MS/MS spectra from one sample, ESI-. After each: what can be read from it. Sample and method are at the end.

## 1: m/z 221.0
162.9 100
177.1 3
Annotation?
Composition C8H5Cl2O3-; not identified further. What was isolated is the M+2 isotope of that ion. tR 2868 s. Energy setting: 35.

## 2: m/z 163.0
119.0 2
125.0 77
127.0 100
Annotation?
Reads as inorganic or metal-containing ion. This scan alone may not settle the call. (p = 0.78). tR 2869 s. Energy setting: 35.

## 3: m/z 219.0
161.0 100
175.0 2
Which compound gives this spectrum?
Best ion formula, uncertain: C8H5Cl2O3-. tR 2869 s. Energy setting: 35.

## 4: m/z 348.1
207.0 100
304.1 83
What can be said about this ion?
Best ion formula, uncertain: C16H18N3O4S-. This scan alone may not settle the call. tR 2870 s. Energy setting: 35.

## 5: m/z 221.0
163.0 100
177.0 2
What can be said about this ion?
Composition C8H5Cl2O3-; not identified further. What was isolated is the M+2 isotope of that ion. tR 2870 s. Energy setting: 35.

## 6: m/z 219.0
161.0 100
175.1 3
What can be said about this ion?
[M-H]- of C8H6Cl2O3; a weak lead is 2,4-Dichlorophenoxyacetic acid, O=C(O)COc1ccc(Cl)cc1Cl or something close to it. (p = 0.61). tR 2871 s. Energy setting: 35.
Structure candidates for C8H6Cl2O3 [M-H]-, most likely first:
2,4-Dichlorophenoxyacetic acid, O=C(O)COc1ccc(Cl)cc1Cl (0.26)
other (0.74)

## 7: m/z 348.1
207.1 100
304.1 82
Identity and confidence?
[M-H]- of C16H19N3O4S; a weak lead is Ampicillin, CC1(C)SC2C(NC(=O)C(N)c3ccccc3)C(=O)N2C1C(=O)O or something close to it. This scan alone may not settle the call. (p = 0.56). tR 2871 s. Energy setting: 35.
Structure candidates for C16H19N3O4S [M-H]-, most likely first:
Ampicillin, CC1(C)SC2C(NC(=O)C(N)c3ccccc3)C(=O)N2C1C(=O)O (0.56)
CC1(C)SC2CN(NC(=O)Cc3ccccc3)C(=O)N2C1C(=O)O (0.03)
CC1(C(=O)O)CSC2C(NC(=O)C(N)c3ccccc3)C(=O)N2C1 (0.03)
other (0.38)

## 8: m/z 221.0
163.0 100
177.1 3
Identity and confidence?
Composition C8H5Cl2O3-; not identified further. What was isolated is the M+2 isotope of that ion. tR 2872 s. Energy setting: 35.

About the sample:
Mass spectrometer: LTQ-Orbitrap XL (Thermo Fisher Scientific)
Run details: a blank or control run
Project: Comparison of fruit metabolites among developmental stages of Jatropha curcas
